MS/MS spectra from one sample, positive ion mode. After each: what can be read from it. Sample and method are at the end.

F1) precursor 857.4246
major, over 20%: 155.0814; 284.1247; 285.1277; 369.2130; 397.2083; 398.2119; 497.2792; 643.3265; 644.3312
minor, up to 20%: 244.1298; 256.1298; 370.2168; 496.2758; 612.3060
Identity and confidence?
Ion C37H61N8O15+, likely [M+H]+ of C37H60N8O15; structure open. This scan alone may not settle the call. (p = 0.88). Eluted at 225 s.
Fragment ions: 155.0814 C7H11N2O2+

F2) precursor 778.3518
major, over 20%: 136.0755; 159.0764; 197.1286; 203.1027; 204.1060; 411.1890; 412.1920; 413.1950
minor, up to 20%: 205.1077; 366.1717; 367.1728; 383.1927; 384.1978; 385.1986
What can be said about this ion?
By mass alone: 159.0764 C6H11N2O3+, 136.0755 C8H10NO+. Often a marker: 136.0755 (tyrosine immonium); isomers are possible. No formula scored well. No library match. Eluted at 229 s.

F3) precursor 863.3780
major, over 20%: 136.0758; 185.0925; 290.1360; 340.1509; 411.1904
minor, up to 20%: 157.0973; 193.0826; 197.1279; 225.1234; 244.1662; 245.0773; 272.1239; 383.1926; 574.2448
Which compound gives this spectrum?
Ion formula probably C38H55N8O15+. (p = 0.59). Eluted at 230 s.
Fragment ions: 136.0758 C8H10NO+; 157.0973 C7H13N2O2+; 185.0925 C8H13N2O3+; 197.1279 C10H17N2O2+; 225.1234 C11H17N2O3+; 244.1662 C11H22N3O3+; 272.1239 C11H18N3O5+; 290.1360 C12H16N7O2+; 411.1904 C23H27N2O5+

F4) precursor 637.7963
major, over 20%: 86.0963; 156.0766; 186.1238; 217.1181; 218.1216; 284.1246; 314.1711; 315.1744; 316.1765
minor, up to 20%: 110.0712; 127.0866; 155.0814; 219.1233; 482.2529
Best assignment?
By mass alone: 156.0766 C6H10N3O2+, 155.0814 C7H11N2O2+, 127.0866 C6H11N2O+, 110.0712 C5H8N3+, 86.0963 C5H12N+. Often a marker: 110.0712 (histidine immonium), 86.0963 (leucine or isoleucine immonium); isomers are possible. No formula scored well. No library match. Eluted at 233 s.

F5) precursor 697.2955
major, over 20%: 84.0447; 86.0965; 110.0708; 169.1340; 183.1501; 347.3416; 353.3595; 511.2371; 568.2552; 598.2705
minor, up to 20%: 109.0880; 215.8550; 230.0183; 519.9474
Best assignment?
By mass alone: 169.1340 C9H17N2O+, 110.0708 C5H8N3+, 86.0965 C5H12N+, 84.0447 C4H6NO+. Often a marker: 110.0708 (histidine immonium), 86.0965 (leucine or isoleucine immonium), 84.0447 (glutamate or glutamine fragment); isomers are possible. No formula scored well. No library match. Eluted at 241 s.

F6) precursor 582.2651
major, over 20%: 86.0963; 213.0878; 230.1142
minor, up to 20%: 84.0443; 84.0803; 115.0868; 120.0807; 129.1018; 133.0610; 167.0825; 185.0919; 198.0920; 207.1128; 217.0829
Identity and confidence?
By mass alone: 120.0807 C8H10N+, 115.0868 C5H11N2O+, 86.0963 C5H12N+, 84.0803 C5H10N+, 84.0443 C4H6NO+. Often a marker: 86.0963 (leucine or isoleucine immonium); isomers are possible. No formula scored well. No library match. Eluted at 244 s.

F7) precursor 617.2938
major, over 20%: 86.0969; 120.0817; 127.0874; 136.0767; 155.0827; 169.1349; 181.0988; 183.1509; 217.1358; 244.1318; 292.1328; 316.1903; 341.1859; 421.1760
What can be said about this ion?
By mass alone: 86.0969 C5H12N+. Often a marker: 86.0969 (leucine or isoleucine immonium); isomers are possible. No formula scored well. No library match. Eluted at 249 s.

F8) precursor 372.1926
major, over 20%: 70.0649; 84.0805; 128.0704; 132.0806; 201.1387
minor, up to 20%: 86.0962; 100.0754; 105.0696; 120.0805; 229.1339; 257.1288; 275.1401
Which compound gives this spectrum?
Ion C20H26N3O4+, likely [M+H]+ of C20H25N3O4; structure open. (p = 0.73). Eluted at 251 s.
Fragment ions: 70.0649 C4H8N+; 84.0805 C5H10N+; 100.0754 C5H10NO+; 105.0696 C8H9+; 128.0704 C6H10NO2+; 132.0806 C9H10N+; 201.1387 C13H17N2+ (C7H9NO4 lost); 229.1339 C14H17N2O+ (C6H9NO3 lost); 257.1288 C15H17N2O2+ (C5H9NO2 lost)

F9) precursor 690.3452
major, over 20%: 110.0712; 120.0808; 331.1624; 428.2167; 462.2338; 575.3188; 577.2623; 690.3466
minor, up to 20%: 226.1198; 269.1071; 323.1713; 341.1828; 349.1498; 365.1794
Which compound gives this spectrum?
Ion C30H49N7NaO10+, likely [M+Na]+ of C30H49N7O10; structure open. This scan alone may not settle the call. (p = 0.90). Eluted at 253 s.
Fragment ions: 110.0712 C5H8N3+; 120.0808 C8H10N+; 226.1198 C13H17NNaO+; 269.1071 C19H13N2+; 323.1713 C15H23N4O4+; 575.3188 C28H43N6O7+ (C2H6NNaO3 lost); 690.3466 C30H49N7NaO10+ (precursor)

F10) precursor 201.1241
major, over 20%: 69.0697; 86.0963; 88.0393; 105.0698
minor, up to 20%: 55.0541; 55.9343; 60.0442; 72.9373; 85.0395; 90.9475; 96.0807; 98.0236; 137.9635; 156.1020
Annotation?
Ion formula probably C9H17N2O3+. (p = 0.77). Eluted at 253 s.
Fragment ions: 55.0541 C4H7+ (C5H10N2O3 lost); 60.0442 C2H6NO+ (C7H11NO2 lost); 69.0697 C5H9+ (C4H8N2O3 lost); 85.0395 C3H5N2O+ (C6H12O2 lost); 86.0963 C5H12N+ (C4H5NO3 lost); 88.0393 C3H6NO2+ (C6H11NO lost); 96.0807 C6H10N+ (C3H7NO3 lost); 98.0236 C4H4NO2+ (C5H13NO lost); 105.0698 C8H9+ (CH8N2O3 lost); 156.1020 C8H14NO2+ (CH3NO lost)
Candidates for C9H16N2O3 [M+H]+, with the chance of each: 0.35 CC(C)CC1N=C(O)C(CO)N=C1O; 0.65 something else

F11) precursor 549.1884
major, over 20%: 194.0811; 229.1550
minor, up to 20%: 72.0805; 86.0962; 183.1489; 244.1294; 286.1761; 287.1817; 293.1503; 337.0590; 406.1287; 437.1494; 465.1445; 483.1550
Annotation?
By mass alone: 86.0962 C5H12N+, 72.0805 C4H10N+. No formula scored well. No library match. Eluted at 255 s.

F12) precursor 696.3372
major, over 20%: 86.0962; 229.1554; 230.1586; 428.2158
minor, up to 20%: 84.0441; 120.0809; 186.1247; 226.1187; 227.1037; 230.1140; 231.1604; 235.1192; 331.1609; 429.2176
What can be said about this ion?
Ion formula probably C32H47N7NaO9+. The call may need more than this one scan. (p = 0.53). Eluted at 259 s.
Fragment ions: 84.0441 C4H6NO+; 86.0962 C5H12N+; 120.0809 C8H10N+; 186.1247 C11H17NNa+; 226.1187 C10H16N3O3+; 235.1192 C11H15N4O2+; 331.1609 C13H23N4O6+
Candidates for C32H47N7O9 [M+Na]+, with the chance of each: 0.20 CC(N)C(=O)NC(C(=O)N1CCCC1C(=O)NC(Cc1ccc(O)cc1)C(=O)N1CCCC1C(=O)NC(CCC(N)=O)C(=O)O)C(C)C; 0.80 something else

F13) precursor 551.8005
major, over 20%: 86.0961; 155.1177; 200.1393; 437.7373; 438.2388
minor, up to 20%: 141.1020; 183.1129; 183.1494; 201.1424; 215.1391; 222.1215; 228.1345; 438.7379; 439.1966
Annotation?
By mass alone: 155.1177 C8H15N2O+, 141.1020 C7H13N2O+, 86.0961 C5H12N+. Often a marker: 86.0961 (leucine or isoleucine immonium); isomers are possible. No formula scored well. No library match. Eluted at 267 s.

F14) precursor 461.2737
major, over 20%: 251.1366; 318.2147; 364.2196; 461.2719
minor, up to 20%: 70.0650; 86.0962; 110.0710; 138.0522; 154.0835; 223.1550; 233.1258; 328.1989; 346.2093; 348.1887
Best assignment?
Ion C22H38N4NaO5+, likely [M+Na]+ of C22H38N4O5; structure open. Class: Polypeptides. (p = 0.83). Eluted at 269 s.
Fragment ions: 70.0650 C4H8N+; 110.0710 C5H8N3+; 138.0522 C5H9NNaO2+; 154.0835 C6H13NNaO2+; 223.1550 C11H19N4O+; 233.1258 C11H18N2NaO2+; 251.1366 C11H20N2NaO3+; 318.2147 C16H29N3NaO2+ (C6H9NO3 lost); 346.2093 C17H29N3NaO3+ (C5H9NO2 lost); 348.1887 C16H27N3NaO4+ (C6H11NO lost); 364.2196 C17H31N3NaO4+ (C5H7NO lost); 461.2719 C22H38N4NaO5+ (precursor)

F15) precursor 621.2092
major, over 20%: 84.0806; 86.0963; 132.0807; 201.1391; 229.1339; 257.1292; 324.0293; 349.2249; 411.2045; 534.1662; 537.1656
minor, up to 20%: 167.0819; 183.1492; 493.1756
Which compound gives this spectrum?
By mass alone: 167.0819 C8H11N2O2+, 132.0807 C9H10N+, 86.0963 C5H12N+, 84.0806 C5H10N+. Often a marker: 86.0963 (leucine or isoleucine immonium), 84.0806 (lysine or pipecolate immonium); isomers are possible. Ranked ion formulas (unconfirmed): C32H33N2O11+ (95% of fragment height). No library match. Eluted at 269 s.

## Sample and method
Species: Escherichia coli
Instrument: Orbitrap ID-X
Extract: methanol pellet extraction
Medium: LB
Method: Orbitrap ID-X LC-MS/MS
Dataset: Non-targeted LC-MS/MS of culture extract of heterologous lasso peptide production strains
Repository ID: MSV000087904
